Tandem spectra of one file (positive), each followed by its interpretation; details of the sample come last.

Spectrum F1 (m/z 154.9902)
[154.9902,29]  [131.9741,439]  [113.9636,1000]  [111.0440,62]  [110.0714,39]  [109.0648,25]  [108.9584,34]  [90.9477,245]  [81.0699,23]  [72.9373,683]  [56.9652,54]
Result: Reads as inorganic or metal-containing ion. Retention time: 0.6 min.

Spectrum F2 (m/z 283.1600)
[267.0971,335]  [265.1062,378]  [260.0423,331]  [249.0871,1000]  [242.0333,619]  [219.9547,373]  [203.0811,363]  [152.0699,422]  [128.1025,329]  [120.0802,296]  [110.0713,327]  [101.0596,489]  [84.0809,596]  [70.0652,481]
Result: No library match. No formula scored well. Low-mass fragments fit 120.0802 C8H10N+, 110.0713 C5H8N3+, 84.0809 C5H10N+, 70.0652 C4H8N+. Retention time: 0.6 min.

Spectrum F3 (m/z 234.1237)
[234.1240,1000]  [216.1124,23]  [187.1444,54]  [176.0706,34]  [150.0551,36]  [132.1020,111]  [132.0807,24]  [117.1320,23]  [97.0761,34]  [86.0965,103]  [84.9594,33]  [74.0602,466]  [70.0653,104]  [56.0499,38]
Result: Tentative composition C12H16N3O2+. The call may need more than this one scan. Retention time: 0.6 min.
Peaks: 56.0499: C3H6N+; 70.0653: C4H8N+; 74.0602: C3H8NO+; 86.0965: C5H12N+; 97.0761: C5H9N2+; 132.0807: C9H10N+; 150.0551: C8H8NO2+; 176.0706: C10H10NO2+; 216.1124: C12H14N3O+; 234.1240: C12H16N3O2+ precursor

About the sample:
Species: Mus musculus
Mass spectrometer: Q Exactive
Sample: extract: methanol-water (1:1); sleep: ad libitum; time: surgery; method: C18 reverse phase, positive mode, Q Exactive; strain: C57BL/6N; treatment: MV; material: stool; latitude and longitude as deposited: 42.06 N, 87.67 W
Dataset: ONR Primary - Stool
